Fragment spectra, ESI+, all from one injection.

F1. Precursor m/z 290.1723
main peaks (> 10 %)	171.113 [C8H15N2O2+] 143.119 [C7H15N2O+] 288.203 120.066 [C4H10NO3+] 175.121 272.131 158.092 [C6H12N3O2+] 209.092 [C10H13N2O3+ (loss of C2H11NO2)] 157.133 [C8H17N2O+] 130.090 173.129 [C8H17N2O2+] 271.178 118.086 [C5H12NO2+] 136.076 [C8H10NO+] 201.127 173.059 145.101 [C11H13+] 172.077 86.095 [C5H12N+] 88.038 115.052 219.135 [C9H19N2O4+ (loss of C3H5NO)]
Tentative composition C12H24N3O5+. This scan alone may not settle the call. Elutes at 42 s.
Structure candidates for C12H23N3O5 [M+H]+, most likely first: Ala-Val-Thr, CC(N)C(=O)NC(C(=O)NC(C(=O)O)C(C)O)C(C)C (0.09); Gly-Ile-Thr, CCC(C)C(NC(=O)CN)C(=O)NC(C(=O)O)C(C)O (0.04); other (0.87)

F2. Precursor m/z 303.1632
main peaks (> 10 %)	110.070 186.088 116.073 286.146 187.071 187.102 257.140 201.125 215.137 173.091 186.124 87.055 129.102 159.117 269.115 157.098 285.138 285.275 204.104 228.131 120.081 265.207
Neutral losses: C2H5NO2 to 228.131. Small ions: 159.117 C12H15+, 120.081 C8H10N+, 87.055 C3H7N2O+. Elutes at 42 s.

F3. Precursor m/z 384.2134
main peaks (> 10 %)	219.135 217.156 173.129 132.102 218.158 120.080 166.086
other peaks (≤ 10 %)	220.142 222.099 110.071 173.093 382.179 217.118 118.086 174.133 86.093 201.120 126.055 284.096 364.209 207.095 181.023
Tentative formulas, best first: C18H30N3O6+, score 0.10. Elutes at 64 s.

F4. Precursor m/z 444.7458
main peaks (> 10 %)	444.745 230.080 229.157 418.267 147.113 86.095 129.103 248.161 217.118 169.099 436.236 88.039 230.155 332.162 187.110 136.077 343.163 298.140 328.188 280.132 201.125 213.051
Small ions: 88.039 C3H6NO2+, 86.095 C5H12N+. Often a marker: 86.095 (leucine or isoleucine immonium); isomers are possible. Elutes at 128 s.

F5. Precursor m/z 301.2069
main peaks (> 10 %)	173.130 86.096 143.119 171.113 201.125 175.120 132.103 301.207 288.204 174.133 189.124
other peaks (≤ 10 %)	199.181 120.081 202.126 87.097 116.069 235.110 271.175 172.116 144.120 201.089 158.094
Small ions: 86.096 C5H12N+. Often a marker: 86.096 (leucine or isoleucine immonium); isomers are possible. Elutes at 160 s.

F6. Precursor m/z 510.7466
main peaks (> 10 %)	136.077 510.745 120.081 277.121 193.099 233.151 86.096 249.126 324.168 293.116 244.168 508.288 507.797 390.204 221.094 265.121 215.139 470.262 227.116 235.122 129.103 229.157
Small ions: 136.077 C8H10NO+, 129.103 C6H13N2O+, 120.081 C8H10N+, 86.096 C5H12N+. Often a marker: 136.077 (tyrosine immonium), 120.081 (phenylalanine immonium), 86.096 (leucine or isoleucine immonium); isomers are possible. Elutes at 166 s.

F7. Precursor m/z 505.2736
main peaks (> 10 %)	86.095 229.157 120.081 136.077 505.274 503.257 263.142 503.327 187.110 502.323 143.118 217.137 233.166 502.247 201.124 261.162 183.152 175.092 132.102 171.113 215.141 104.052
Small ions: 120.081 C8H10N+, 86.095 C5H12N+. Often a marker: 120.081 (phenylalanine immonium), 86.095 (leucine or isoleucine immonium); isomers are possible. Elutes at 192 s.

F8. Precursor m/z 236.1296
main peaks (> 10 %)	166.086 120.080 236.132 190.124 95.084 85.028 227.077 105.074 93.071 131.044
other peaks (≤ 10 %)	121.090 223.096 103.057 230.153 190.153 206.106 215.162 132.080 165.093 218.125 222.108 130.065
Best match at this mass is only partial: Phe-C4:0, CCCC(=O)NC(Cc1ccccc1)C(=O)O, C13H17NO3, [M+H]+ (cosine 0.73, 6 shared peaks). Tentative formulas, best first: C13H18NO3+, score 0.92. If right, neutral C13H17NO3, [M+H]+. Assuming C13H18NO3+: fragments: 190.124 C12H16NO+, 166.086 C9H12NO2+, 132.080 C9H10N+, 130.065 C9H8N+, 120.080 C8H10N+, 95.084 C7H11+, 93.071 C7H9+, 85.028 C4H5O2+. Neutral losses: CH2O2 to 190.124. Elutes at 225 s.

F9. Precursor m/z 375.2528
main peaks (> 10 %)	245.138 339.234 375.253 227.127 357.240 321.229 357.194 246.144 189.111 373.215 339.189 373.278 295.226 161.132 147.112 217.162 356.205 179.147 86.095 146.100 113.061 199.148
Neutral losses: H2O to 357.240. Small ions: 147.112 C6H15N2O2+, 113.061 C6H9O2+, 86.095 C5H12N+. Elutes at 244 s.

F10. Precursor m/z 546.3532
main peaks (> 10 %)	546.354 [C30H48N3O6+ (precursor)] 156.077 [C6H10N3O2+] 492.323 [C30H42N3O3+ (loss of 3 H2O)] 510.334 [C30H44N3O4+ (loss of 2 H2O)] 528.345 [C30H46N3O5+ (loss of H2O)]
other peaks (≤ 10 %)	86.096 [C5H12N+] 493.338 544.313 529.340 110.073 228.167 261.164 [C20H21+] 159.117 [C12H15+] 446.325 175.120 199.117 530.362 543.366 120.078 [C3H10N3O2+] 130.085 [C6H12NO2+] 133.105 313.142 [C19H21O4+]
Tentatively His-CA, CC(CCC(=O)NC(Cc1cnc[nH]1)C(=O)O)C1CCC2C3C(O)CC4CC(O)CCC4(C)C3CC(O)C12C or a related isomer (C30H47N3O6, [M+H]+). Elutes at 271 s.
Structure candidates for C30H47N3O6 [M+H]+, most likely first: His-CA, CC(CCC(=O)NC(Cc1cnc[nH]1)C(=O)O)C1CCC2C3C(O)CC4CC(O)CCC4(C)C3CC(O)C12C (0.08); CC(CCC(=O)c1ncc(CC(N)C(=O)O)[nH]1)C1CCC2C3C(O)CC4CC(O)CCC4(C)C3CC(O)C12C (0.03); other (0.89)

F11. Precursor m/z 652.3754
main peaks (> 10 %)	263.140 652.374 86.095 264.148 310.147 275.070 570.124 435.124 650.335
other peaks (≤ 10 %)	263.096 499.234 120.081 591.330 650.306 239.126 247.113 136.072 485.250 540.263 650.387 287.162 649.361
Small ions: 120.081 C8H10N+, 86.095 C5H12N+. Often a marker: 86.095 (leucine or isoleucine immonium); isomers are possible. Elutes at 291 s.

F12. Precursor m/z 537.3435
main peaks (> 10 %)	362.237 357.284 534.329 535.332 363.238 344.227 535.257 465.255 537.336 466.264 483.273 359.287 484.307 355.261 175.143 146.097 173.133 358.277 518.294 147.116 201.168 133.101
Small ions: 173.133 C13H17+, 146.097 C10H12N+. Elutes at 303 s.

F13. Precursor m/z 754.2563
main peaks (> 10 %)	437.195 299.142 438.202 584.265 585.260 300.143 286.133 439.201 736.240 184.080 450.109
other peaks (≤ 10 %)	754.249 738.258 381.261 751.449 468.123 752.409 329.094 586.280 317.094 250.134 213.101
Tentative formulas, best first: C34H44NO18+, score 0.21. Neutral losses: H2O to 736.240. Elutes at 387 s.

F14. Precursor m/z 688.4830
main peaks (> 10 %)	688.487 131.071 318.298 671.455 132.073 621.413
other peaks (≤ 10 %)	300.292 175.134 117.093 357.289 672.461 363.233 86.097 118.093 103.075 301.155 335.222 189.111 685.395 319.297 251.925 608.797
Neutral losses: NH3 to 671.455. Small ions: 86.097 C5H12N+. Often a marker: 86.097 (leucine or isoleucine immonium); isomers are possible. Elutes at 404 s.

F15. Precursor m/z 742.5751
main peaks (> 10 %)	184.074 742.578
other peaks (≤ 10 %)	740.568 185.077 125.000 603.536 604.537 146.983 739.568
Likely formula C42H80NO7P ([M+H]+, ion C42H81NO7P+). Class: Glycerophospholipids. Elutes at 726 s.

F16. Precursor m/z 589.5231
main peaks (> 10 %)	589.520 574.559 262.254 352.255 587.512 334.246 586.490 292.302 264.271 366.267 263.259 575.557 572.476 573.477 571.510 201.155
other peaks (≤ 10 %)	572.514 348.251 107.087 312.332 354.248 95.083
Tentative composition C38H69O4+. This scan alone may not settle the call. Much of the strong signal is not assigned to this ion. Elutes at 743 s.

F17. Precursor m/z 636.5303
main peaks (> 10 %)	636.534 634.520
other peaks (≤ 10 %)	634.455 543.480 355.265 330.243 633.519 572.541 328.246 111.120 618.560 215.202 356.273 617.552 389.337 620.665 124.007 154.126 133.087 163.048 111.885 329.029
Unassigned. Elutes at 760 s.

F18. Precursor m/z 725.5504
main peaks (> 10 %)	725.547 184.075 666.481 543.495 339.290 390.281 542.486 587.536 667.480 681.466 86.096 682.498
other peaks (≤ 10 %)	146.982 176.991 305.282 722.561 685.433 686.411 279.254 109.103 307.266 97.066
Small ions: 97.066 C6H9O+, 86.096 C5H12N+. Elutes at 767 s.

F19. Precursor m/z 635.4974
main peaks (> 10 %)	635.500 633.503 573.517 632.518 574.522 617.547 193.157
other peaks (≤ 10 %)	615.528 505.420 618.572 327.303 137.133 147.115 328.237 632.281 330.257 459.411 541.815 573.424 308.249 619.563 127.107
Small ions: 137.133 C10H17+. Elutes at 796 s.

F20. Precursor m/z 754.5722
main peaks (> 10 %)	184.074 613.552 [C41H73O3+]
other peaks (≤ 10 %)	125.000 [C2H6O4P+] 754.562 614.554 752.561 751.543 467.307 146.978 86.096 752.469 611.533 189.161 130.130 118.085 361.276 617.551 132.114 307.303 85.101 615.547 203.176
Tentative composition C43H81NO7P+. This scan alone may not settle the call. Elutes at 802 s.

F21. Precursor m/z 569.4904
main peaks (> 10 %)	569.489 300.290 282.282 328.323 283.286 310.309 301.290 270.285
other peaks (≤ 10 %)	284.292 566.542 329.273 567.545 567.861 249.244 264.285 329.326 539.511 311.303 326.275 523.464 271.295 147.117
Small ions: 147.117 C11H15+. Elutes at 858 s.

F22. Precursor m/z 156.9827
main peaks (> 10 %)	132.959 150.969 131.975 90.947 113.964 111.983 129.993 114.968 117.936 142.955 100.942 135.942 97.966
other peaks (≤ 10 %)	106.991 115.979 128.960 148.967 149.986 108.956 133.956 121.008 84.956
Reads as inorganic or metal-containing ion. Elutes at 898 s.

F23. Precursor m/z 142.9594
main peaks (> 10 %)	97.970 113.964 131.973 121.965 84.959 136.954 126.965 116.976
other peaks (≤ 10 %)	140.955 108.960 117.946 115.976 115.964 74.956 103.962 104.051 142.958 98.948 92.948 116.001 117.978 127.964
Reads as inorganic or metal-containing ion. Elutes at 901 s.

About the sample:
Organism: Mus musculus
MS platform: maXis
Preparation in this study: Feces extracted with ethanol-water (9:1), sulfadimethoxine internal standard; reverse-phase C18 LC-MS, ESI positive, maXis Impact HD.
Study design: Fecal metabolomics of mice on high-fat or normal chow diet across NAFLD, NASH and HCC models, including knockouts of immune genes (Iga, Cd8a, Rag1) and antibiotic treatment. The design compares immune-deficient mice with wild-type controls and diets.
Sample: treatment: high-fat diet; genotype: Iga knockout; strain: C57Bl/6; extract: ethanol-water (9:1); time: 11 months; health: obese no IgA; method: reverse phase C18, ESI positive, maXis Impact HD; antibiotics: none; material: feces
Title: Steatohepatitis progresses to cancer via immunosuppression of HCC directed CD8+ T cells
